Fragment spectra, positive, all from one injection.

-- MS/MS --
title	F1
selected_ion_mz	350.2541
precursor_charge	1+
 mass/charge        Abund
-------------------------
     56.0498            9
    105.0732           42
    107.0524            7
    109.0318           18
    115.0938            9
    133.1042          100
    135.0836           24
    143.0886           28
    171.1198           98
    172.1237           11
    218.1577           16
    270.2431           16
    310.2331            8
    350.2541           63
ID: Fragments with one fitting formula: 56.0498 C3H6N+. Elutes at 33.9 min.

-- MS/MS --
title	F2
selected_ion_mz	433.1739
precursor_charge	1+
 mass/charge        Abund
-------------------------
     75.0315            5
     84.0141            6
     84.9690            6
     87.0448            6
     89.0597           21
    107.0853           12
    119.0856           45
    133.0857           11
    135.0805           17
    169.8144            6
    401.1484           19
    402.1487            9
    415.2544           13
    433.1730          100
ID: Precursor loses CH4O to 401.1484. Fragments with one fitting formula: 119.0856 C9H11+, 107.0853 C8H11+, 89.0597 C4H9O2+, 87.0448 C4H7O2+. Often a marker: 89.0597 (polyethylene glycol unit); isomers are possible. Elutes at 33.9 min.

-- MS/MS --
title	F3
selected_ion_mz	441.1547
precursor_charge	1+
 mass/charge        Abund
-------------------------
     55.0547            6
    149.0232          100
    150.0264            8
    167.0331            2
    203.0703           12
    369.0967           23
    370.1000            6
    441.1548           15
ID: Fragments with one fitting formula: 55.0547 C4H7+. Elutes at 33.9 min.

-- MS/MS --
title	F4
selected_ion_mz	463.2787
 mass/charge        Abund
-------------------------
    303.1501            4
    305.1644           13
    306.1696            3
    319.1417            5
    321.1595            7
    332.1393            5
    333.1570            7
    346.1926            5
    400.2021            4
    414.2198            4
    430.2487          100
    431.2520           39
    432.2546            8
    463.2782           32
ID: Ion formula probably C28H36N3O3+. What was isolated is the M+1 isotope of that ion. Elutes at 34.0 min.

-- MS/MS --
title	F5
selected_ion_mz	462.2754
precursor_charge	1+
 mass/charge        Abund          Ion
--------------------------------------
    303.1479            4 C20H19N2O+
    305.1644           15 C20H21N2O+
    319.1443            6 C20H19N2O2+
    321.1587            5 C20H21N2O2+
    332.1389            5 C20H18N3O2+
    333.1592            7 C21H21N2O2+
    335.1747            3
    346.1913            4 C22H24N3O+
    400.2003            4 C25H26N3O2+
    414.2173            5 C26H28N3O2+
    430.2486          100 C27H32N3O2+
    431.2518           35
    432.2557            4
    462.2753           82 C28H36N3O3+ precursor
ID: Ion formula probably C28H36N3O3+. Elutes at 34.0 min.

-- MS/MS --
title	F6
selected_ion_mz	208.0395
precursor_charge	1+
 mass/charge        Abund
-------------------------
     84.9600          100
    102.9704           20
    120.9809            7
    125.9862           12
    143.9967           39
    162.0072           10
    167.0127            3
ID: Reads as calcium adduct ion (CaC7H10N3O2+). Elutes at 34.0 min.

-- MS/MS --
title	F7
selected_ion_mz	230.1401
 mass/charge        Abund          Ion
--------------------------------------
     57.0702           10      C4H9+
     58.0655          100     C3H8N+
     62.0604           14
     71.0858            7     C5H11+
     82.0652            4     C5H8N+
     95.0855            5     C7H11+
    109.1009            5     C8H13+
    124.0869            9   C6H10N3+
    148.0866            7   C8H10N3+
    174.1275            4
    212.2363            9
    228.2327           12
    228.2684           12
    230.1399           93 C12H16N5+ precursor
ID: Ion formula probably C12H16N5+. Elutes at 34.2 min.
Chance of each structure for C12H15N5 [M+H]+: 0.12 Cc1cc(C)nc(Nc2nc(C)cc(C)n2)n1; 0.12 Cc1cc(Nc2cc(C)nc(C)n2)nc(C)n1; 0.04 Cc1cc(Nc2nc(C)cc(C)n2)nc(C)n1 (in silico); 0.72 none of these

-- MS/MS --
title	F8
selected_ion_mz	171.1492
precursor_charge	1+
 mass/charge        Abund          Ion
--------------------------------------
     55.0546            4      C4H7+
     58.0655            1
     72.0447           47    C3H6NO+
     83.0858           14     C6H11+
     88.0760            3   C4H10NO+
     88.9528            2
     89.0711           71   C3H9N2O+
     90.0743            2
    111.0556            2
    171.1490          100 C9H19N2O+ precursor
ID: Ion C9H19N2O+, likely [M+H]+ of C9H18N2O; structure open. Elutes at 34.2 min.
Chance of each structure for C9H18N2O [M+H]+: 0.14 3-Cyclohexyl-1,1-dimethylurea, CN(C)C(=O)NC1CCCCC1; 0.86 none of these

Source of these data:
Organism: Mitragyna speciosa
Instrument: Q Exactive Plus
Strain: red vein
Material: leaf
Method: positive mode, Q Exactive Plus
Dataset: Mitragyna speciosa alkaloid fraction from MeOH crude extract
